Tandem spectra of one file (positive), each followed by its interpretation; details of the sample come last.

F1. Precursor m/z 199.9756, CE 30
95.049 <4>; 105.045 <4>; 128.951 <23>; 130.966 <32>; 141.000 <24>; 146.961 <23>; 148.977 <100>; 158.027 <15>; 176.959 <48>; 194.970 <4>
Reads as inorganic or metal-containing ion. Estimated probability 0.80. It comes off at 736 s.

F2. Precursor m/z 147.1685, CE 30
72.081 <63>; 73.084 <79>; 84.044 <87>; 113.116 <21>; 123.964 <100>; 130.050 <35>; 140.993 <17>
The ion is C7H20N3+. What was isolated is the M+1 isotope of that ion. The spectrum may be mixed. It comes off at 737 s.

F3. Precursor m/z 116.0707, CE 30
70.065 <100> [C4H8N+]; 91.114 <3>; 116.071 <26> [C5H10NO2+ (precursor)]
C5H10NO2+; most likely C5H9NO2 as [M+H]+. No structure assigned. Likely class: Carboxylic acids and derivatives. A better scan would help confirm this. Estimated probability 0.73. It comes off at 737 s.
Structure candidates for C5H9NO2 [M+H]+, most likely first: 0.32 Proline, O=C(O)C1CCCN1 | 0.68 not listed

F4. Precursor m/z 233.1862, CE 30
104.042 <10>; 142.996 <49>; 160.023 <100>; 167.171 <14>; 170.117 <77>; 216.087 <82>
Ion formula probably C11H25N2O3+. Some main peaks are unassigned, so the spectrum may be mixed. The spectrum may be mixed. It comes off at 737 s.

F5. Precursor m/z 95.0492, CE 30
53.039 <6> [C4H5+]; 77.039 <5> [C6H5+]; 79.377 <5>; 91.844 <5>; 95.049 <100> [C6H7O+ (precursor)]
C6H7O+; most likely C6H6O as [M+H]+. No structure assigned. Estimated probability 0.90. It comes off at 737 s.
Structure candidates for C6H6O [M+H]+, most likely first: 0.19 Phenol, Oc1ccccc1 | 0.08 bicyclo[2.2.0]hex-5-en-2-one, O=C1CC2C=CC12 | 0.05 tricyclo[3.1.0.02,6]hexan-3-one, O=C1CC2C3C1C23 | 0.68 not listed

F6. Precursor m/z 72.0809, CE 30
55.055 <44> [C4H7+]; 56.050 <2> [C3H6N+]; 57.058 <13>; 72.081 <100> [C4H10N+ (precursor)]
Ion formula probably C4H10N+. Possibly formed in the source. Estimated probability 0.87. It comes off at 739 s.

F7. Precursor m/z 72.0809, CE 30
55.055 <36> [C4H7+]; 57.058 <14>; 72.081 <100> [C4H10N+ (precursor)]
The ion is C4H10N+. Possibly formed in the source. Estimated probability 1.00. It comes off at 742 s.

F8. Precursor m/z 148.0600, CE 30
61.477 <26>; 84.045 <100> [C4H6NO+]; 89.553 <31>; 125.656 <28>
Likely glutamic acid, NC(CCC(=O)O)C(=O)O (C5H9NO4, [M+H]+). Likely class: Carboxylic acids and derivatives. A better scan would help confirm this. Estimated probability 0.86. It comes off at 742 s.
Structure candidates for C5H9NO4 [M+H]+, most likely first: 0.86 glutamic acid, NC(CCC(=O)O)C(=O)O | 0.14 not listed

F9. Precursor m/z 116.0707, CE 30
50.422 <4>; 52.433 <4>; 58.505 <4>; 62.293 <4>; 70.065 <100> [C4H8N+]; 116.071 <37> [C5H10NO2+ (precursor)]
C5H10NO2+; most likely C5H9NO2 as [M+H]+. No structure assigned. Likely class: Carboxylic acids and derivatives. A better scan would help confirm this. Estimated probability 0.73. It comes off at 744 s.
Structure candidates for C5H9NO2 [M+H]+, most likely first: 0.32 Proline, O=C(O)C1CCCN1 | 0.68 not listed

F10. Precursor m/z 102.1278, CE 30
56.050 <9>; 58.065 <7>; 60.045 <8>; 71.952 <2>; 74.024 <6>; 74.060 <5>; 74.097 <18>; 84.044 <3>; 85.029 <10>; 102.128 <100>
Tentatively Triethylamine, CCN(CC)CC (C6H15N, [M+H]+). The spectrum may be mixed. It comes off at 745 s.

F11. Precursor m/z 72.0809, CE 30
55.055 <37> [C4H7+]; 57.058 <11>; 72.081 <100> [C4H10N+ (precursor)]
The ion is C4H10N+. Possibly formed in the source. Estimated probability 1.00. It comes off at 746 s.

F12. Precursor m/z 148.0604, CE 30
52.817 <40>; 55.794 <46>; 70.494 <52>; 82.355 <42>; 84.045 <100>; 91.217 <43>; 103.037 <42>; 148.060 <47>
The ion is C5H10NO4+. A better scan would help confirm this. Some main peaks are unassigned, so the spectrum may be mixed. It comes off at 746 s.

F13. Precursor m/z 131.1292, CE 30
60.056 <30>; 72.081 <100> [C4H10N+]; 92.603 <16>; 128.930 <19>
C5H15N4+; most likely C5H14N4 as [M+H]+. No structure assigned. Likely class: Organonitrogen compounds. Estimated probability 0.86. It comes off at 746 s.
Structure candidates for C5H14N4 [M+H]+, most likely first: 0.36 Agmatine, N=C(N)NCCCCN | 0.09 4-(Aminobutyl)guanidine, CCCC(N)NC(=N)N | 0.55 not listed

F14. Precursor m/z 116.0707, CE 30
53.609 <5>; 56.802 <4>; 70.065 <100> [C4H8N+]; 83.210 <5>; 116.070 <34> [C5H10NO2+ (precursor)]
Tentatively Proline, O=C(O)C1CCCN1 (C5H9NO2, [M+H]+). Likely class: Carboxylic acids and derivatives. A better scan would help confirm this. Estimated probability 0.68. It comes off at 747 s.
Structure candidates for C5H9NO2 [M+H]+, most likely first: 0.68 Proline, O=C(O)C1CCCN1 | 0.07 2-(prop-1-enylamino)acetic acid, CC=CNCC(=O)O | 0.25 not listed

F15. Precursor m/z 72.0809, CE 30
53.039 <2>; 55.055 <39> [C4H7+]; 57.058 <12>; 72.081 <100> [C4H10N+ (precursor)]
The ion is C4H10N+. Possibly formed in the source. Estimated probability 1.00. It comes off at 749 s.

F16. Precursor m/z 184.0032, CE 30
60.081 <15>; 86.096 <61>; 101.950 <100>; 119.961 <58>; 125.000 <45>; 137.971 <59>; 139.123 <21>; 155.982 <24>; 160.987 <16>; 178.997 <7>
Reads as inorganic or metal-containing ion. A better scan would help confirm this. Estimated probability 0.78. It comes off at 749 s.

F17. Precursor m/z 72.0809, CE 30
55.055 <37> [C4H7+]; 57.058 <12>; 72.081 <100> [C4H10N+ (precursor)]
The ion is C4H10N+. Possibly formed in the source. Estimated probability 1.00. It comes off at 753 s.

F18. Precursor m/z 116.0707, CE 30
67.335 <4>; 70.065 <100> [C4H8N+ pyrrolinium (proline/pyrrolidine immonium)]; 72.613 <3>; 116.071 <23> [C5H10NO2+ (precursor)]
Likely Proline, O=C(O)C1CCCN1 (C5H9NO2, [M+H]+). Likely class: Carboxylic acids and derivatives. A better scan would help confirm this. Estimated probability 0.84. It comes off at 754 s.
Structure candidates for C5H9NO2 [M+H]+, most likely first: 0.84 Proline, O=C(O)C1CCCN1 | 0.16 not listed

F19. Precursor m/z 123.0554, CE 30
52.568 <1>; 63.668 <2>; 65.484 <2>; 72.835 <2>; 80.049 <9> [C5H6N+]; 96.044 <3> [C5H6NO+]; 123.055 <100> [C6H7N2O+ (precursor)]
Best structure, with high confidence: Nicotinamide, NC(=O)c1cccnc1 (C6H6N2O, [M+H]+). Likely class: Pyridines and derivatives. Estimated probability 0.93. It comes off at 755 s.
Structure candidates for C6H6N2O [M+H]+, most likely first: 0.93 Nicotinamide, NC(=O)c1cccnc1 | 0.04 Isonicotinamide, NC(=O)c1ccncc1 | 0.03 not listed

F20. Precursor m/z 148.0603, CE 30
56.576 <21>; 73.020 <19>; 84.045 <100> [C4H6NO+]; 89.819 <21>; 120.586 <21>
C5H10NO4+; most likely C5H9NO4 as [M+H]+. No structure assigned. A better scan would help confirm this. Estimated probability 0.71. It comes off at 756 s.
Structure candidates for C5H9NO4 [M+H]+, most likely first: 0.43 glutamic acid, NC(CCC(=O)O)C(=O)O | 0.06 4-Hydroxyglutamate semialdehyde, NC(CC(O)C=O)C(=O)O | 0.51 not listed

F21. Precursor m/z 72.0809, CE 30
55.055 <35> [C4H7+]; 57.058 <13>; 68.302 <1>; 72.081 <100> [C4H10N+ (precursor)]
The ion is C4H10N+. Possibly formed in the source. Estimated probability 1.00. It comes off at 756 s.

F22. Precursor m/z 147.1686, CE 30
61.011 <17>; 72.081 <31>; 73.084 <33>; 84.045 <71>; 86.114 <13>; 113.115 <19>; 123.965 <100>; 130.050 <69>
The ion is C7H20N3+. What was isolated is the M+1 isotope of that ion. The spectrum may be mixed. It comes off at 757 s.

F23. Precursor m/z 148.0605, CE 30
55.193 <15>; 84.045 <100> [C4H6NO+]; 102.055 <16> [C4H8NO2+]; 104.395 <15>; 135.314 <14>; 139.261 <13>; 142.520 <13>; 142.873 <15>
C5H10NO4+; most likely C5H9NO4 as [M+H]+. No structure assigned. Estimated probability 0.78. It comes off at 760 s.
Structure candidates for C5H9NO4 [M+H]+, most likely first: 0.48 glutamic acid, NC(CCC(=O)O)C(=O)O | 0.07 4-Hydroxyglutamate semialdehyde, NC(CC(O)C=O)C(=O)O | 0.45 not listed

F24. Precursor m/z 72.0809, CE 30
53.039 <1>; 55.055 <31> [C4H7+]; 57.058 <12>; 60.026 <1>; 64.038 <1>; 72.081 <100> [C4H10N+ (precursor)]
The ion is C4H10N+. Possibly formed in the source. Estimated probability 1.00. It comes off at 760 s.

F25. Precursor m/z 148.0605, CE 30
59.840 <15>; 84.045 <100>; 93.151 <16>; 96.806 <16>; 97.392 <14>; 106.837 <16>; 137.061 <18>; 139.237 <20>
The ion is C5H10NO4+. A better scan would help confirm this. Some main peaks are unassigned, so the spectrum may be mixed. It comes off at 763 s.

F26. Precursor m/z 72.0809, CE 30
55.055 <35> [C4H7+]; 56.050 <1>; 57.058 <11>; 72.081 <100> [C4H10N+ (precursor)]
Ion formula probably C4H10N+. Possibly formed in the source. Estimated probability 0.87. It comes off at 764 s.

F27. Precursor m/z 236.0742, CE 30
53.965 <5>; 57.472 <4>; 60.232 <4>; 75.761 <5>; 94.254 <4>; 95.216 <4>; 141.000 <22> [C6H5O2S+]; 156.567 <4>; 219.048 <100> [C12H11O2S+]; 220.444 <5>
The ion is C12H14NO2S+. Estimated probability 1.00. It comes off at 766 s.

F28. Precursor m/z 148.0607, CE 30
51.553 <19>; 55.436 <19>; 73.984 <19>; 84.045 <100> [C4H6NO+]; 85.790 <19>; 112.155 <23>; 130.050 <21> [C5H8NO3+]; 137.374 <19>
C5H10NO4+; most likely C5H9NO4 as [M+H]+. No structure assigned. Estimated probability 0.78. It comes off at 766 s.
Structure candidates for C5H9NO4 [M+H]+, most likely first: 0.41 glutamic acid, NC(CCC(=O)O)C(=O)O | 0.06 2-hydroxyglutaramic acid, NC(=O)CCC(O)C(=O)O | 0.53 not listed

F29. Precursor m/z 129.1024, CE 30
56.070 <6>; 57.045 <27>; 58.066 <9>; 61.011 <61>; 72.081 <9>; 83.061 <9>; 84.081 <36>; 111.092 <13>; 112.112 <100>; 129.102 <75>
C6H13N2O+; most likely C6H12N2O as [M+H]+. No structure assigned. The spectrum may be mixed. It comes off at 767 s.

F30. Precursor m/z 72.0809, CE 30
53.039 <1>; 55.055 <38> [C4H7+]; 57.058 <13>; 69.366 <1>; 72.081 <100> [C4H10N+ (precursor)]
The ion is C4H10N+. Possibly formed in the source. Estimated probability 1.00. It comes off at 768 s.

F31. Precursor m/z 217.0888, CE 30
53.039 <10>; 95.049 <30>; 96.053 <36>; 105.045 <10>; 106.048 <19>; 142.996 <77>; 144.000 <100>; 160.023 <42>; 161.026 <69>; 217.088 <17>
Probably not a sample metabolite as such: magnesium adduct ion, MgC4H16N3O4Na+. Estimated probability 0.55. It comes off at 770 s.

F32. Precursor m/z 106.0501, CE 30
60.045 <100> [C2H6NO+]; 64.927 <17>; 67.999 <8>; 95.242 <9>
C3H8NO3+; most likely C3H7NO3 as [M+H]+. No structure assigned. Estimated probability 0.94. It comes off at 771 s.
Structure candidates for C3H7NO3 [M+H]+, most likely first: 0.30 SERINE, NC(CO)C(=O)O | 0.70 not listed

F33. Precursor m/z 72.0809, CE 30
55.055 <35> [C4H7+]; 57.058 <11>; 72.081 <100> [C4H10N+ (precursor)]
The ion is C4H10N+. Possibly formed in the source. Estimated probability 1.00. It comes off at 771 s.

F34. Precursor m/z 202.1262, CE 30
65.006 <9> [CH5OS+]; 93.070 <16> [C7H9+]; 95.086 <4> [C7H11+]; 96.081 <3> [C6H10N+]; 114.957 <4>; 121.102 <4> [C9H13+]; 132.967 <3>; 138.128 <36> [C9H16N+]; 178.960 <8>; 202.126 <100> [C10H20NOS+ (precursor)]
Likely 9-methanesulfinylnonanenitrile, C[S+]([O-])CCCCCCCCC#N (C10H19NOS, [M+H]+). Likely class: Sulfoxides. Estimated probability 0.78. It comes off at 771 s.
Structure candidates for C10H19NOS [M+H]+, most likely first: 0.78 9-methanesulfinylnonanenitrile, C[S+]([O-])CCCCCCCCC#N | 0.22 not listed

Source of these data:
Organism: Arabidopsis thaliana
MS platform: Thermo Q Exactive HF hybrid Orbitrap
Method: HILIC amide, positive mode
Material: plant tissue
Dataset: Arabidopsis Nit1 knockout metabolomics
Repository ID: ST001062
